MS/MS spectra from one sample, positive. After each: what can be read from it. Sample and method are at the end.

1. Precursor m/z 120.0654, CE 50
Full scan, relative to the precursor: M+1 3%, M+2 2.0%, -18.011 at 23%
42.0337:3 56.0494:65[C3H6N+ (loss of CH2O2 + H2O)] 57.0334:4 74.0600:66[C3H8NO+ (loss of CH2O2)] 77.0384:6 84.0442:4 91.0544:10 93.0699:19 95.0492:2 102.0470:2 102.0547:11[C4H8NO2+ (loss of H2O)] 103.0541:100 105.0448:4 118.0643:2
Assignment: The ion is C4H10NO3+. Likely class: Carboxylic acids and derivatives. Retention time: 14.1 min.

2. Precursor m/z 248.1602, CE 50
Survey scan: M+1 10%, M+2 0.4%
56.0494:13[C3H6N+ (loss of C7H16N2O4)] 57.0334:1 74.0599:42[C3H8NO+ (loss of C7H14N2O3)] 84.0444:3 84.0806:100[C5H10N+ (loss of C5H12N2O4)] 101.1071:4 129.1021:29[C6H13N2O+ (loss of C4H9NO3)] 130.0861:30[C6H12NO2+ (loss of C4H10N2O2)] 147.1127:25[C6H15N2O2+ (loss of C4H7NO2)] 187.1080:2 213.1230:2 230.1499:2 248.1606:5[C10H22N3O4+ (precursor)]
Assignment: Likely Thr-Lys, CC(O)C(N)C(=O)NC(CCCCN)C(=O)O or a close isomer (C10H21N3O4, [M+H]+). Likely class: Carboxylic acids and derivatives. Retention time: 14.1 min.
Candidates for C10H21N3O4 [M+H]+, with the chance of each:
  0.73 Thr-Lys, CC(O)C(N)C(=O)NC(CCCCN)C(=O)O
  0.27 something else

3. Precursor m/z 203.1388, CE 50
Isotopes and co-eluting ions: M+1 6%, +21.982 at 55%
86.0964:100[C5H12N+ (loss of C4H7NO3)] 86.9528:15 112.0752:18[C6H10NO+ (loss of C3H9NO2)] 132.1020:17[C6H14NO2+ (loss of C3H5NO)]
Assignment: Ion C9H19N2O3+, likely [M+H]+ of C9H18N2O3; structure open. Retention time: 14.1 min.
Candidates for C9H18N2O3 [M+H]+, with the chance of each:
  0.30 Ala-Ile, CCC(C)C(NC(=O)C(C)N)C(=O)O
  0.06 Ala-Leu, CC(C)CC(NC(=O)C(C)N)C(=O)O
  0.64 something else

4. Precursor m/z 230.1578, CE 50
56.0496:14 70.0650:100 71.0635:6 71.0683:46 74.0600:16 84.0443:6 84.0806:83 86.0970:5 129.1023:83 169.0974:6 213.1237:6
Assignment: The ion is C11H21N2O3+. What was isolated is the M+1 isotope of that ion. The spectrum may be mixed. Retention time: 14.1 min.

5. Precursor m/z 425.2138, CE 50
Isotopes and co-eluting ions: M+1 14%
60.0444:53[C2H6NO+] 60.0555:11 70.0650:100[C4H8N+] 95.0604:20[C5H7N2+] 110.0714:18[C5H8N3+] 112.0868:16[C5H10N3+] 115.0868:18[C5H11N2O+] 136.0760:11[C8H10NO+] 175.1192:18[C6H15N4O2+] 227.1145:20[C9H15N4O3+ (loss of C9H14N2O3)] 262.1510:56[C9H20N5O4+ (loss of C9H9NO2)] 288.2025:9[C12H26N5O3+ (loss of C6H3NO3)] 321.1569:12 425.2097:13[C18H29N6O6+ (precursor)]
Assignment: Tentatively Ser-Arg-Tyr, NC(N)=NCCCC(NC(=O)C(N)CO)C(=O)NC(Cc1ccc(O)cc1)C(=O)O or a related isomer (C18H28N6O6, [M+H]+). Likely class: Polypeptides. Retention time: 14.1 min.
Candidates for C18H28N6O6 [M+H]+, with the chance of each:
  0.36 Ser-Arg-Tyr, NC(N)=NCCCC(NC(=O)C(N)CO)C(=O)NC(Cc1ccc(O)cc1)C(=O)O
  0.64 something else

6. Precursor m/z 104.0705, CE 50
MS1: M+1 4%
45.0335:4[C2H5O+ (loss of C2H5NO)] 56.0494:100[C3H6N+ (loss of CH4O2)] 57.0335:6[C3H5O+ (loss of CH5NO)] 58.0651:14[C3H8N+ (loss of CH2O2)] 61.0106:48 69.0335:4 74.0603:2 86.0603:3 87.0439:11[C4H7O2+ (loss of NH3)] 104.0707:10[C4H10NO2+ (precursor)]
Assignment: Ion C4H10NO2+, likely [M+H]+ of C4H9NO2; structure open. Retention time: 14.2 min.
Candidates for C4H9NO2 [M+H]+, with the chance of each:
  0.11 (3-aminooxetan-3-yl)methanol, NC1(CO)COC1
  0.89 something else

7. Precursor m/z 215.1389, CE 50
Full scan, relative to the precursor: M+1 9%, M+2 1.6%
56.0495:1 70.0650:100[C4H8N+ (loss of C6H11NO3)] 72.0809:3 116.0705:2 132.0653:2 187.1227:1 215.1385:2[C10H19N2O3+ (precursor)]
Assignment: Likely H-Pro-Val-OH, CC(C)C(NC(=O)C1CCCN1)C(=O)O or a close isomer (C10H18N2O3, [M+H]+). Likely class: Carboxylic acids and derivatives. Retention time: 14.2 min.
Candidates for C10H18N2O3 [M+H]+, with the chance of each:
  0.78 H-Pro-Val-OH, CC(C)C(NC(=O)C1CCCN1)C(=O)O
  0.22 something else

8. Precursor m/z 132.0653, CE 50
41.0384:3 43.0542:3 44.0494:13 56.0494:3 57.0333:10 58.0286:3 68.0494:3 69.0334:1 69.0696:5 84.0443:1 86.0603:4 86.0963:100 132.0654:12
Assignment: The ion is C5H10NO3+. Some main peaks are unassigned, so the spectrum may be mixed. The spectrum may be mixed. Retention time: 14.2 min.

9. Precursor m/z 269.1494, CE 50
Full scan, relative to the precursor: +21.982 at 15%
56.0492:5[C3H6N+] 67.0542:8[C5H7+] 70.0650:10[C4H8N+ (loss of C9H13NO4)] 83.0601:5[C4H7N2+ (loss of C9H14O4)] 84.0806:100[C5H10N+ (loss of C8H11NO4)] 86.0965:8[C5H12N+ (loss of C8H9NO4)] 110.0711:71 130.0863:14[C6H12NO2+ (loss of C7H9NO2)] 140.0707:15[C7H10NO2+ (loss of C6H11NO2)] 156.0768:34 182.9166:5 186.2328:5 224.1276:9[C12H18NO3+ (loss of CH3NO)] 269.1501:15[C13H21N2O4+ (precursor)]
Assignment: Tentative composition C13H21N2O4+. Likely class: Carboxylic acids and derivatives. Retention time: 14.2 min.

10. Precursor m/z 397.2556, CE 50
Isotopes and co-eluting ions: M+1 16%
58.0366:5 84.0808:85[C5H10N+] 86.0965:7[C5H12N+] 95.0603:7[C5H7N2+] 110.0712:100[C5H8N3+] 129.1024:21[C6H13N2O+] 156.0769:78[C6H10N3O2+] 178.1325:7 248.8667:6 251.1475:7
Assignment: Tentatively CC(C)CC(NC(=O)C(Cc1cnc[nH]1)NC(=O)C(N)CCCCN)C(=O)O or a related isomer (C18H32N6O4, [M+H]+). Likely class: Polypeptides. Retention time: 14.2 min.

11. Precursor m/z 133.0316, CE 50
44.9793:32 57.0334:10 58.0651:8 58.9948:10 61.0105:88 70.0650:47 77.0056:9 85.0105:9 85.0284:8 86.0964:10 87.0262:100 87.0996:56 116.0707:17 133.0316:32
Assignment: Losses from the precursor: CH2O2 to 87.0262. Fragments with one fitting formula: 85.0284 C4H5O2+, 57.0334 C3H5O+. No formula scored well. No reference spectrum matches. The spectrum may be mixed. Retention time: 14.2 min.

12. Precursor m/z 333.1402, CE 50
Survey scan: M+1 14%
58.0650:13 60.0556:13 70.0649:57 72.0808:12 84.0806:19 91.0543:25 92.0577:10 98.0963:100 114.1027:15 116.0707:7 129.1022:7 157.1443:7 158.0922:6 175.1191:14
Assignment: Candidate ion formulas, none certain: C12H21N4O7+, score 0.90. Top candidate: [M+H]+ of C12H20N4O7. If C12H21N4O7+: assigned ions: 175.1191 C6H15N4O2+, 158.0922 C6H12N3O2+, 157.1443 C7H17N4+, 129.1022 C6H13N2O+, 116.0707 C5H10NO2+, 114.1027 C5H12N3+, 98.0963 C6H12N+, 91.0543 C7H7+, 84.0806 C5H10N+, 72.0808 C4H10N+, 70.0649 C4H8N+, 58.0650 C3H8N+. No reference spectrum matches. Retention time: 14.2 min.

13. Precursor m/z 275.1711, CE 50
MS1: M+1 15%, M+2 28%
56.0495:3 70.0649:5[C4H8N+] 84.0806:100[C5H10N+ (loss of C6H13N3O4)] 98.0962:3 101.1071:2 129.1021:37[C6H13N2O+ (loss of C5H10N2O3)] 130.0861:2 141.1021:2 147.1131:2 186.1234:2 187.9067:2
Assignment: Tentatively Lys-Gln, NCCCCC(N)C(=O)NC(CCC(N)=O)C(=O)O or a related isomer (C11H22N4O4, [M+H]+). Likely class: Carboxylic acids and derivatives. Retention time: 14.2 min.
Candidates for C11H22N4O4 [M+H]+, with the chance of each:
  0.60 Lys-Gln, NCCCCC(N)C(=O)NC(CCC(N)=O)C(=O)O
  0.40 something else

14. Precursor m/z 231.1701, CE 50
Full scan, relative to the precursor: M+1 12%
60.0555:26 70.0649:100[C4H8N+ (loss of C7H15NO3)] 72.0806:48[C4H10N+ (loss of C7H13NO3)] 73.0840:20 86.0962:28[C5H12N+ (loss of C6H11NO3)] 87.0998:23 100.0507:21 112.0872:20 115.0866:16[C5H11N2O+ (loss of C6H12O2)] 116.0704:47[C5H10NO2+ (loss of C6H13NO)] 158.0927:24 172.1081:11 173.0929:12 175.1184:18
Assignment: Ion C11H23N2O3+, likely [M+H]+ of C11H22N2O3; structure open. Likely class: Carboxylic acids and derivatives. Retention time: 14.2 min.

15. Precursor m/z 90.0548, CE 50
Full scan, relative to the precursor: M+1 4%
44.0494:100[C2H6N+ (loss of CH2O2)] 90.0549:5[C3H8NO2+ (precursor)]
Assignment: The ion is C3H8NO2+. A better scan would help confirm this. Retention time: 14.2 min.
Candidates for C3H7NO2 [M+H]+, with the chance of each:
  0.31 Alanine, CC(N)C(=O)O
  0.03 Sarcosine, CNCC(=O)O
  0.66 something else

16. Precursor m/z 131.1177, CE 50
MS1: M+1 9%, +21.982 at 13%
41.0385:6[C3H5+ (loss of C3H10N2O)] 46.0288:9[CH4NO+ (loss of C5H11N)] 58.0288:13[C2H4NO+ (loss of C4H11N)] 69.0697:28[C5H9+ (loss of CH6N2O)] 70.0651:6[C4H8N+ (loss of C2H7NO)] 71.0687:6 72.0808:14[C4H10N+ (loss of C2H5NO)] 84.0804:21[C5H10N+ (loss of CH5NO)] 85.0475:6 85.0840:100 86.0963:60[C5H12N+ (loss of CH3NO)] 103.0543:15 114.0916:19[C6H12NO+ (loss of NH3)] 131.1173:9[C6H15N2O+ (precursor)]
Assignment: The ion is C6H15N2O+. Likely class: Carboxylic acids and derivatives. Retention time: 14.2 min.

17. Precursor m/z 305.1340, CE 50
60.0555:40 70.0650:100[C4H8N+] 71.0683:40 84.0443:68[C4H6NO+] 84.0806:97[C5H10N+] 85.0476:31 102.0551:23[C4H8NO2+] 103.0585:11 116.0704:33[C5H10NO2+ (loss of C7H11NO5)] 117.0738:22 130.0863:16[C6H12NO2+ (loss of C6H9NO5)] 158.0927:12 175.1189:33 176.1224:33
Assignment: Tentative composition C12H21N2O7+. The spectrum may be mixed. Retention time: 14.2 min.

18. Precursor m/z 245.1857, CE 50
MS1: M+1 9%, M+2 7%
58.0651:3 61.9601:2 69.0698:9[C5H9+ (loss of C7H16N2O3)] 70.0650:38[C4H8N+ (loss of C8H17NO3)] 84.0807:6[C5H10N+ (loss of C7H15NO3)] 86.0963:100[C5H12N+ (loss of C7H13NO3)] 98.0599:3 98.0968:3 112.1126:2 120.0810:4 125.0708:2 181.0969:3 210.9611:2
Assignment: Tentatively H-Leu-Ile-OH, CCC(C)C(NC(=O)C(N)CC(C)C)C(=O)O or a related isomer (C12H24N2O3, [M+H]+). Likely class: Carboxylic acids and derivatives. Retention time: 14.2 min.

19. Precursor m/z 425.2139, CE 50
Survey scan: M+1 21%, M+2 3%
60.0443:52[C2H6NO+] 60.0556:15 70.0650:100[C4H8N+] 71.0492:10[C4H7O+] 71.0685:16 84.0805:10[C5H10N+] 95.0602:19[C5H7N2+] 110.0716:15[C5H8N3+] 112.0869:20[C5H10N3+] 115.0866:23[C5H11N2O+] 227.1133:11[C9H15N4O3+ (loss of C9H14N2O3)] 228.1167:15 262.1511:31[C9H20N5O4+ (loss of C9H9NO2)] 263.1545:33
Assignment: Tentatively Ser-Arg-Tyr, NC(N)=NCCCC(NC(=O)C(N)CO)C(=O)NC(Cc1ccc(O)cc1)C(=O)O or a related isomer (C18H28N6O6, [M+H]+). Likely class: Polypeptides. Retention time: 14.2 min.
Candidates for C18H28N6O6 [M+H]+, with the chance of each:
  0.41 Ser-Arg-Tyr, NC(N)=NCCCC(NC(=O)C(N)CO)C(=O)NC(Cc1ccc(O)cc1)C(=O)O
  0.59 something else

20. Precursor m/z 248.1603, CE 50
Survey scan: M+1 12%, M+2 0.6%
56.0494:10[C3H6N+ (loss of C7H16N2O4)] 57.0333:1 70.0650:2 74.0599:36[C3H8NO+ (loss of C7H14N2O3)] 84.0444:4[C4H6NO+ (loss of C6H16N2O3)] 84.0807:100[C5H10N+ (loss of C5H12N2O4)] 85.0650:1 101.1073:3 129.1022:23[C6H13N2O+ (loss of C4H9NO3)] 130.0861:25[C6H12NO2+ (loss of C4H10N2O2)] 147.1127:16[C6H15N2O2+ (loss of C4H7NO2)] 213.1227:1 230.1501:2 248.1607:3[C10H22N3O4+ (precursor)]
Assignment: Likely Thr-Lys, CC(O)C(N)C(=O)NC(CCCCN)C(=O)O or a close isomer (C10H21N3O4, [M+H]+). Likely class: Carboxylic acids and derivatives. Retention time: 14.2 min.
Candidates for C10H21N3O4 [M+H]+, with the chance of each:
  0.73 Thr-Lys, CC(O)C(N)C(=O)NC(CCCCN)C(=O)O
  0.27 something else

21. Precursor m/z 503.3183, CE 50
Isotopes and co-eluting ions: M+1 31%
70.0650:34[C4H8N+] 84.0806:100[C5H10N+] 129.1022:71[C6H13N2O+] 141.0668:10 224.1451:8 244.1301:20
Assignment: The ion is C22H43N6O7+. Likely class: Polypeptides. A better scan would help confirm this. Retention time: 14.2 min.

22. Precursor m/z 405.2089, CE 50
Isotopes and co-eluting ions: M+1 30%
57.0622:16 70.0649:100[C4H8N+] 74.0599:15[C3H8NO+] 84.0444:33[C4H6NO+] 84.0807:50[C5H10N+] 102.0547:22[C4H8NO2+] 117.9015:12 130.1488:14 175.1172:20 182.0069:13 204.1120:13[C11H14N3O+] 243.9596:16 405.2096:21[C15H29N6O7+ (precursor)]
Assignment: Tentatively Arg-Thr-Glu, CC(O)C(NC(=O)C(N)CCCN=C(N)N)C(=O)NC(CCC(=O)O)C(=O)O or a related isomer (C15H28N6O7, [M+H]+). Retention time: 14.2 min.

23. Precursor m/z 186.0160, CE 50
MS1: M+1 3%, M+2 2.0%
70.0286:14[C3H4NO+ (loss of H5O5P)] 70.0649:2 84.0806:6 88.0392:100[C3H6NO2+ (loss of H3PO4)] 107.9102:1 129.1023:7 129.1713:1 174.9459:1 184.1853:1
Assignment: Likely O-phosphoserine, NC(COP(=O)(O)O)C(=O)O (C3H8NO6P, [M+H]+). Retention time: 14.2 min.
Candidates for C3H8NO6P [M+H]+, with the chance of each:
  0.84 O-phosphoserine, NC(COP(=O)(O)O)C(=O)O
  0.16 something else

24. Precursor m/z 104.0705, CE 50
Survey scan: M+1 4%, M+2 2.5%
56.0494:100[C3H6N+ (loss of CH4O2)] 57.0335:7[C3H5O+ (loss of CH5NO)] 58.0651:14[C3H8N+ (loss of CH2O2)] 61.0105:54 69.0335:3 69.9166:3 74.0601:3 86.0599:3 87.0440:10[C4H7O2+ (loss of NH3)] 104.0707:8[C4H10NO2+ (precursor)]
Assignment: Ion C4H10NO2+, likely [M+H]+ of C4H9NO2; structure open. Retention time: 14.2 min.
Candidates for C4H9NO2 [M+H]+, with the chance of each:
  0.11 (3-aminooxetan-3-yl)methanol, NC1(CO)COC1
  0.89 something else

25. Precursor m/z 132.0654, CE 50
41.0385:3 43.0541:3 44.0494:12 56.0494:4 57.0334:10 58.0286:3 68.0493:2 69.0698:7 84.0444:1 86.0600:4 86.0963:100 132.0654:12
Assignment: The ion is C5H10NO3+. Some main peaks are unassigned, so the spectrum may be mixed. The spectrum may be mixed. Retention time: 14.2 min.

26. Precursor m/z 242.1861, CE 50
69.0699:20[C5H9+ (loss of C7H15N3O2)] 72.0808:16[C4H10N+ (loss of C8H14N2O2)] 84.0805:89[C5H10N+ (loss of C7H14N2O2)] 85.0398:27[C3H5N2O+ (loss of C9H19NO)] 86.0966:73[C5H12N+ (loss of C7H12N2O2)] 112.0761:26[C6H10NO+ (loss of C6H14N2O)] 113.1074:31[C6H13N2+ (loss of C6H11NO2)] 141.1024:68[C7H13N2O+ (loss of C5H11NO)] 197.1637:24[C11H21N2O+ (loss of CH3NO)] 225.1603:100[C12H21N2O2+ (loss of NH3)] 242.1873:24[C12H24N3O2+ (precursor)]
Assignment: Ion C12H24N3O2+, likely [M+H]+ of C12H23N3O2; structure open. Retention time: 14.2 min.
Candidates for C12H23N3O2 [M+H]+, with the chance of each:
  0.34 3-(4-aminobutyl)-6-(2-methylpropyl)piperazine-2,5-dione, CC(C)CC1NC(=O)C(CCCCN)NC1=O
  0.12 3-(4-aminobutyl)-6-[(2S)-butan-2-yl]piperazine-2,5-dione, CCC(C)C1NC(=O)C(CCCCN)NC1=O (in silico)
  0.54 something else

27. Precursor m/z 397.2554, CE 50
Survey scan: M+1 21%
69.0700:2 82.0649:2 83.0602:4[C4H7N2+] 84.0806:83[C5H10N+] 86.0965:10[C5H12N+] 95.0605:8[C5H7N2+] 101.1069:2 110.0711:100[C5H8N3+] 129.1021:25[C6H13N2O+] 152.1433:5[C10H18N+] 156.0766:95[C6H10N3O2+] 197.1647:4[C11H21N2O+] 251.1487:3 269.1607:10[C12H21N4O3+ (loss of C6H12N2O)]
Assignment: Tentatively CC(C)CC(NC(=O)C(Cc1cnc[nH]1)NC(=O)C(N)CCCCN)C(=O)O or a related isomer (C18H32N6O4, [M+H]+). Likely class: Polypeptides. Retention time: 14.2 min.

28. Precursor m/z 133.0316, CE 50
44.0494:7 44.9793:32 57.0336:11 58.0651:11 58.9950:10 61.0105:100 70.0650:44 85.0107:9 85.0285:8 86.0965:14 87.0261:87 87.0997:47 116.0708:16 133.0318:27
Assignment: Losses from the precursor: CH2O2 to 87.0261. Fragments with one fitting formula: 85.0285 C4H5O2+, 57.0336 C3H5O+. No formula scored well. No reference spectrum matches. The spectrum may be mixed. Retention time: 14.2 min.

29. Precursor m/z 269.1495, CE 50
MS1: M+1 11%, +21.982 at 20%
67.0542:7[C5H7+] 69.0694:7[C5H9+] 70.0651:4[C4H8N+ (loss of C9H13NO4)] 84.0806:100[C5H10N+ (loss of C8H11NO4)] 86.0965:13[C5H12N+ (loss of C8H9NO4)] 110.0711:59 122.8920:4 130.0861:14[C6H12NO2+ (loss of C7H9NO2)] 140.0705:21[C7H10NO2+ (loss of C6H11NO2)] 141.0202:4 151.1398:5 156.0770:33 224.1285:12[C12H18NO3+ (loss of CH3NO)] 269.1489:9[C13H21N2O4+ (precursor)]
Assignment: Tentative composition C13H21N2O4+. Likely class: Carboxylic acids and derivatives. Retention time: 14.3 min.

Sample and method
Source: Escherichia coli
Mass spectrometer: Thermo Orbitrap Exploris 240
Strain: clinical isolate
Dose: 4x MIC
Time: 2 h
Material: culture supernatant
Data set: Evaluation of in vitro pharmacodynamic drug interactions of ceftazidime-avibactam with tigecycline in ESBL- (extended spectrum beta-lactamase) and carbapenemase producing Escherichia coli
